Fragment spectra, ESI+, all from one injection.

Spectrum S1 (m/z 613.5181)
- ++ (4–15 %): 93.0697 [C7H9+]	97.1009 [C7H13+]	107.0854 [C8H11+]	121.1011 [C9H13+]	123.1168 [C9H15+]	131.0855 [C10H11+]	147.1169 [C11H15+]	253.2529 [C17H33O+]	381.3000 [C23H41O4+]
- +++ (15–50 %): 91.0540 [C7H7+]	95.0853 [C7H11+]	105.0697 [C8H9+]	109.1011 [C8H13+]	119.0855 [C9H11+]	133.1012 [C10H13+]	203.1794 [C15H23+]	613.5190 [C40H69O4+ precursor]
- ++++ (> 50 %): 327.2893 [C20H39O3+]
Interpretation: Best ion formula, uncertain: C40H69O4+. Observed at 16.1 min.

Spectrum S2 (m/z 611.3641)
- ++ (4–15 %): 443.1771 [C28H28O3P+]
- +++ (15–50 %): 555.3025 [C36H44O3P+]
- ++++ (> 50 %): 499.2398 [C32H36O3P+]
Interpretation: Best ion formula, uncertain: C40H52O3P+. Likely class: Benzene and substituted derivatives. Observed at 15.7 min.
Ranked candidates for C40H51O3P [M+H]+: CC(C)(C)c1ccc(OP(Oc2ccc(-c3ccccc3)cc2)Oc2ccc(C(C)(C)C)cc2C(C)(C)C)c(C(C)(C)C)c1 (in silico) 10%; other 90%

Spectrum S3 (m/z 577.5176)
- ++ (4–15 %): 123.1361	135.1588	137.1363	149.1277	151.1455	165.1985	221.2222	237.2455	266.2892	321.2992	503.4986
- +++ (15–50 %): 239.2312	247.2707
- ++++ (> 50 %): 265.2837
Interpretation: Best ion formula, uncertain: C37H69O4+. Observed at 16.8 min.

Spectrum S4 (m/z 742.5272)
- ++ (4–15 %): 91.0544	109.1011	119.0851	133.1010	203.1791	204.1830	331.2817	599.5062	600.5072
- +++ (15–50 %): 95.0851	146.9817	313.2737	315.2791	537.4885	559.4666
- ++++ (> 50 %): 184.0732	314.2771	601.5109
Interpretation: Ion formula C41H75NO8P+; adduct and structure open. Likely class: Glycerophospholipids. What was isolated is the M+2 isotope of that ion. Observed at 19.1 min.

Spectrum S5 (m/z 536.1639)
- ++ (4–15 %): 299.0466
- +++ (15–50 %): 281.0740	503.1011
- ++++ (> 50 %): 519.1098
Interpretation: Likely siloxane background ion. This scan alone may not settle the call. Observed at 18.5 min.

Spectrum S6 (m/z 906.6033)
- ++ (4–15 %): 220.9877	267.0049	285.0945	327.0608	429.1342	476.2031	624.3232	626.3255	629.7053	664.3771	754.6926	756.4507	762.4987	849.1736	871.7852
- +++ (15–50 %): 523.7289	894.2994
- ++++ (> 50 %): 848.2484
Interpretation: Best ion formula, uncertain: C47H89NO13P+. Another ion of the same compound would help confirm this. Some main peaks are unassigned, so the spectrum may be mixed. Observed at 18.4 min.

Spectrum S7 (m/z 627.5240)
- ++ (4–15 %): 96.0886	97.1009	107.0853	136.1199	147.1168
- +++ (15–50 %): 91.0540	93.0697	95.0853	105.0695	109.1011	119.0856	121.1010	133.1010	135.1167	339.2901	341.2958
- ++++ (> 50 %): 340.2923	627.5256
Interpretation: Best ion formula, uncertain: C41H69O4+. Likely class: Glycerolipids. What was isolated is the M+2 isotope of that ion. Observed at 15.2 min.

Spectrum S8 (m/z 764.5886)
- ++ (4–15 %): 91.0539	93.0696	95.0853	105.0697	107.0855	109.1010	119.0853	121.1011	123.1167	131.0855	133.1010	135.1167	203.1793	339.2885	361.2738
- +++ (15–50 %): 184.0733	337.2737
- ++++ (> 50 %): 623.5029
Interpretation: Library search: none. No formula scored well. By mass alone: 135.1167 C10H15+, 133.1010 C10H13+, 131.0855 C10H11+, 123.1167 C9H15+, 121.1011 C9H13+, 119.0853 C9H11+, 109.1010 C8H13+, 107.0855 C8H11+, 105.0697 C8H9+, 95.0853 C7H11+, 93.0696 C7H9+, 91.0539 C7H7+. Observed at 18.1 min.

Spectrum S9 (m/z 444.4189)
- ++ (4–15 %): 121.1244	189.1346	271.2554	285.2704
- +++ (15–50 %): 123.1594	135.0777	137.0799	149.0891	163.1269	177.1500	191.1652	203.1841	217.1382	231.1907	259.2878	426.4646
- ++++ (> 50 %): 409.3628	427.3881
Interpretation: Best ion formula, uncertain: C30H54NO+. Some main peaks are unassigned, so the spectrum may be mixed. Observed at 19.2 min.

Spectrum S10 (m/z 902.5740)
- ++ (4–15 %): 470.4269	599.3623	626.5107 [C33H73NO7P+]	814.9674	843.5516	844.6160	866.5327 [C47H79O12P+•]	882.4989	884.2426
- +++ (15–50 %): 598.3712 [C28H57NO10P+]	624.5399	625.5433 [C41H71NO3+•]	628.4887 [C32H71NO8P+]	647.2841 [C30H48O13P+]	815.6457	842.5034	885.5770 [C47H84NO12P+•]
- ++++ (> 50 %): 286.9590
Interpretation: Best ion formula, uncertain: C47H85NO13P+. Observed at 15.3 min.

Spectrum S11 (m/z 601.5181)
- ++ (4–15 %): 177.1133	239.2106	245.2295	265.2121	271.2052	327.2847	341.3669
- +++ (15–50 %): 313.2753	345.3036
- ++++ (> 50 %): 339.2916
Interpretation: Best ion formula, uncertain: C39H69O4+. This scan alone may not settle the call. Observed at 16.1 min.

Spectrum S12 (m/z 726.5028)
- ++ (4–15 %): 184.0734	439.2221 [C21H37NaO6P+]	726.5041 [C38H74NNaO8P+ precursor]
- +++ (15–50 %): 667.4309 [C35H65NaO8P+]
- ++++ (> 50 %): 146.9819 [C2H5NaO4P+]	521.4565	543.4382
Interpretation: Likely formula C38H74NO8P ([M+Na]+, ion C38H74NNaO8P+). Likely class: Glycerophospholipids. Observed at 16.2 min.

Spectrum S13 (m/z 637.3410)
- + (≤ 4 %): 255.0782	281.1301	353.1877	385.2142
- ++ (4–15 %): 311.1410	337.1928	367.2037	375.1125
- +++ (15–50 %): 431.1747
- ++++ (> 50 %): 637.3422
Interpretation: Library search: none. Candidate ion formulas, none certain: C34H55O7P2+ (score 0.51, explains 95%). The first would be C34H54O7P2 as [M+H]+. Under C34H55O7P2+: assigned ions: 431.1747 C20H33O6P2+, 375.1125 C16H25O6P2+, 367.2037 C20H32O4P+, 353.1877 C19H30O4P+, 337.1928 C19H30O3P+, 311.1410 C16H24O4P+, 281.1301 C15H22O3P+, 255.0782 C12H16O4P+. Observed at 15.6 min.

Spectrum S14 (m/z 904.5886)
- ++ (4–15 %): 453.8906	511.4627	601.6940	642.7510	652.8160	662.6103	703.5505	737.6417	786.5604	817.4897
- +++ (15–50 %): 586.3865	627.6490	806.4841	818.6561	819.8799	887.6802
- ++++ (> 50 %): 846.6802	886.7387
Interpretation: Best ion formula, uncertain: C47H87NO13P+. Some main peaks are unassigned, so the spectrum may be mixed. Observed at 17.0 min.

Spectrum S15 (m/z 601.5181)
- ++ (4–15 %): 97.1009 [C7H13+]	119.0854 [C9H11+]	123.1168 [C9H15+]	131.0855 [C10H11+]	135.1169 [C10H15+]	159.1167 [C12H15+]	239.2370 [C16H31O+]	271.2418 [C20H31+]	341.3051 [C21H41O3+]	367.2841 [C22H39O4+]
- +++ (15–50 %): 93.0696 [C7H9+]	95.0853 [C7H11+]	107.0853 [C8H11+]	109.1011 [C8H13+]	121.1011 [C9H13+]	205.1951 [C15H25+]	601.5187 [C39H69O4+ precursor]
- ++++ (> 50 %): 313.2738 [C19H37O3+]
Interpretation: Best ion formula, uncertain: C39H69O4+. Observed at 16.5 min.

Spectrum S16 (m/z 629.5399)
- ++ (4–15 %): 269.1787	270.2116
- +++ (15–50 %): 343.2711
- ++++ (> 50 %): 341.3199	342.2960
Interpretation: Best ion formula, uncertain: C41H71O4+. What was isolated is the M+2 isotope of that ion. Observed at 17.1 min.

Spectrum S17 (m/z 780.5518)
- ++ (4–15 %): 721.5003 [C41H72NO7P+•]
- +++ (15–50 %): 720.4415
- ++++ (> 50 %): 184.0030
Interpretation: Likely formula C44H78NO8P ([M+H]+, ion C44H79NO8P+). Likely class: Glycerophospholipids. Observed at 17.6 min.

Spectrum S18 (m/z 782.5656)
- ++ (4–15 %): 599.6552	721.6042
- +++ (15–50 %): 598.5455	723.5326 [C42H76O7P+]
- ++++ (> 50 %): 184.0764 [C12H10NO+]	722.5486 [C42H77NO6P+]
Interpretation: Likely the lipid PC 36:4 (C44H80NO8P, [M+H]+). Observed at 19.0 min.

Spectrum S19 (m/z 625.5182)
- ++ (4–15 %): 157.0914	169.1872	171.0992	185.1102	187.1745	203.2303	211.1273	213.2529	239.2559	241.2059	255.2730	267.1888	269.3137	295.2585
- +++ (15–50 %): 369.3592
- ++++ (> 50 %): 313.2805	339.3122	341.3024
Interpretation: Ion formula C41H69O4+; adduct and structure open. This scan alone may not settle the call. Some main peaks are unassigned, so the spectrum may be mixed. Observed at 15.9 min.

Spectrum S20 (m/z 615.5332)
- ++ (4–15 %): 91.0539 [C7H7+]	97.1009 [C7H13+]	119.0855 [C9H11+]	123.1167 [C9H15+]	131.0853 [C10H11+]	159.1166 [C12H15+]	257.2263 [C19H29+]	395.3153 [C24H43O4+]
- +++ (15–50 %): 93.0696 [C7H9+]	95.0852 [C7H11+]	107.0853 [C8H11+]	109.1010 [C8H13+]	121.1010 [C9H13+]	135.1168 [C10H15+]	191.1794 [C14H23+]	327.2892 [C20H39O3+]
- ++++ (> 50 %): 341.3049 [C21H41O3+]	615.5342 [C40H71O4+ precursor]
Interpretation: Best ion formula, uncertain: C40H71O4+. Likely class: Glycerolipids. Observed at 17.5 min.

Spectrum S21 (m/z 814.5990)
- ++ (4–15 %): 627.6683
- +++ (15–50 %): 628.6705	756.6299
- ++++ (> 50 %): 629.6063 [C39H81O5+]
Interpretation: A weak lead: PS O-39:3, C45H84NO9P, [M+H]+. This scan alone may not settle the call. Observed at 17.4 min.

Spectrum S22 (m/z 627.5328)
- ++ (4–15 %): 93.0696 [C7H9+]	97.1010 [C7H13+]	107.0854 [C8H11+]	121.1011 [C9H13+]	123.1168 [C9H15+]	131.0855 [C10H11+]	147.1168 [C11H15+]	267.2682 [C18H35O+]	395.3152 [C24H43O4+]
- +++ (15–50 %): 91.0539 [C7H7+]	95.0853 [C7H11+]	105.0697 [C8H9+]	109.1011 [C8H13+]	119.0854 [C9H11+]	133.1011 [C10H13+]	203.1794 [C15H23+]	627.5341 [C41H71O4+ precursor]
- ++++ (> 50 %): 341.3051 [C21H41O3+]
Interpretation: Best ion formula, uncertain: C41H71O4+. Observed at 16.9 min.

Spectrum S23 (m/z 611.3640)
- ++ (4–15 %): 443.1769 [C28H28O3P+]
- +++ (15–50 %): 555.3022 [C36H44O3P+]
- ++++ (> 50 %): 499.2395 [C32H36O3P+]
Interpretation: Best ion formula, uncertain: C40H52O3P+. Likely class: Benzene and substituted derivatives. Observed at 16.3 min.
Ranked candidates for C40H51O3P [M+H]+: CC(C)(C)c1ccc(OP(Oc2ccc(-c3ccccc3)cc2)Oc2ccc(C(C)(C)C)cc2C(C)(C)C)c(C(C)(C)C)c1 (in silico) 10%; other 90%

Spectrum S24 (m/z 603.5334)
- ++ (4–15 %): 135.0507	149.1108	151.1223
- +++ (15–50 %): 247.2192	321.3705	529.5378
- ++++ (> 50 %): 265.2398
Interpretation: Best ion formula, uncertain: C39H71O4+. Some main peaks are unassigned, so the spectrum may be mixed. Observed at 16.9 min.

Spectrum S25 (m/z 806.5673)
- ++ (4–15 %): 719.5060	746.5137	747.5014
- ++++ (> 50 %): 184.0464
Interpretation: Best ion formula, uncertain: C46H81NO8P+. Observed at 17.8 min.

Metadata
Organism or sample type: Homo sapiens
Acquired on: LTQ Orbitrap Velos
Time: 48 h post infection
Material: cultured cells (lipid extract)
Strain: Huh7 cell line
Method: positive ion mode lipidomics, LC-MS/MS
Treatment: mock infection
Data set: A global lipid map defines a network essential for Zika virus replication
Keywords: lipidomics, Zika virus
